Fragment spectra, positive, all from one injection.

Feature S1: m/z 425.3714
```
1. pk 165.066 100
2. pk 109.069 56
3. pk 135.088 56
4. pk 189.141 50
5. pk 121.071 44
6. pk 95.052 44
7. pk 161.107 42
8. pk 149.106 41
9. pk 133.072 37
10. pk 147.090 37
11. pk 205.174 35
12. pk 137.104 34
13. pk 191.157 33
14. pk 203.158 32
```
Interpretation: Small ions: 161.107 C10H13N2+. Formula: undetermined. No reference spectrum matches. tR 439 s.

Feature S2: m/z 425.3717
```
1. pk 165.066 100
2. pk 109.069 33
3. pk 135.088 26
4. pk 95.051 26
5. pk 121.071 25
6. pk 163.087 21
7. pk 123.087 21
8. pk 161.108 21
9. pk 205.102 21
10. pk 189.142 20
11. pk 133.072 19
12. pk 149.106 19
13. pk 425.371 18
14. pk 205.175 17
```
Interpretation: Small ions: 161.108 C10H13N2+. Formula: undetermined. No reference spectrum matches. tR 440 s.

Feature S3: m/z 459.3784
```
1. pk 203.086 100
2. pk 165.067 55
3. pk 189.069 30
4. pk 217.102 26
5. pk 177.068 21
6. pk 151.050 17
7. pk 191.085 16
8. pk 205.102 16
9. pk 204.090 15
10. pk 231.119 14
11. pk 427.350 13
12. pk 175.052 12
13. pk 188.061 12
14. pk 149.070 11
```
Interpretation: Small ions: 151.050 C7H7N2O2+, 149.070 C8H9N2O+. Formula: undetermined. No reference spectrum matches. tR 433 s.

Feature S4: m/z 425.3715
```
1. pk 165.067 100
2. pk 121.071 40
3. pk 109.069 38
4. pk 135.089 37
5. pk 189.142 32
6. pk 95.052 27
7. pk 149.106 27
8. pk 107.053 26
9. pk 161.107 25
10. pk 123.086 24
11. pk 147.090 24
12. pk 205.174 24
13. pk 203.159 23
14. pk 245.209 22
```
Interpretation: Small ions: 161.107 C10H13N2+. Formula: undetermined. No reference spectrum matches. tR 442 s.

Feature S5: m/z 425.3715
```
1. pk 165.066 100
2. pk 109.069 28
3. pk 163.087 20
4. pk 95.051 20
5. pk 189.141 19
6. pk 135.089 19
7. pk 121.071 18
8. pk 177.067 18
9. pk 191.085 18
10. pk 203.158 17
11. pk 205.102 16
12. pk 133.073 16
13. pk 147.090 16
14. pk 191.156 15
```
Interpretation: Formula: undetermined. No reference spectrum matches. tR 444 s.

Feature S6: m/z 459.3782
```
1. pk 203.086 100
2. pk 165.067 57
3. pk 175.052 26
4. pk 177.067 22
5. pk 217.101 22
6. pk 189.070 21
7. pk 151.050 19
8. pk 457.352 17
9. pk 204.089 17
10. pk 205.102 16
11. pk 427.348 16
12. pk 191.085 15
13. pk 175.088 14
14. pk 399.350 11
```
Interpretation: Formula: undetermined. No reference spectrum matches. tR 429 s.

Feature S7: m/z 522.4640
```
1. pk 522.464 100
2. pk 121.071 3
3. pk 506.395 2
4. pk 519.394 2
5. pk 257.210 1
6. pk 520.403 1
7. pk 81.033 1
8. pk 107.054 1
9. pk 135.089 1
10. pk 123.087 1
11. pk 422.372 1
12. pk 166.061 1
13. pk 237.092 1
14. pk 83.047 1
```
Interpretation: Formula: undetermined. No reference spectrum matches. tR 426 s.

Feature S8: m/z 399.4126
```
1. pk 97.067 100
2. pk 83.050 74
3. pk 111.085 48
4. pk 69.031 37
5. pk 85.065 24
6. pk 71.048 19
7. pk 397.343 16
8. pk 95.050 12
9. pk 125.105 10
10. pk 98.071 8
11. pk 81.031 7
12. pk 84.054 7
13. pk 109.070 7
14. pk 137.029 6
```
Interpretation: Small ions: 85.065 C5H9O+, 83.050 C5H7O+. Formula: undetermined. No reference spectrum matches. tR 442 s.

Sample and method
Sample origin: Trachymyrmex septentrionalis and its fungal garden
Acquired on: impact HD
Extract: dichloromethane:methanol 2:1
Material: fungus garden
Latitude and longitude as deposited: 35.86 N, 78.76 W
Study: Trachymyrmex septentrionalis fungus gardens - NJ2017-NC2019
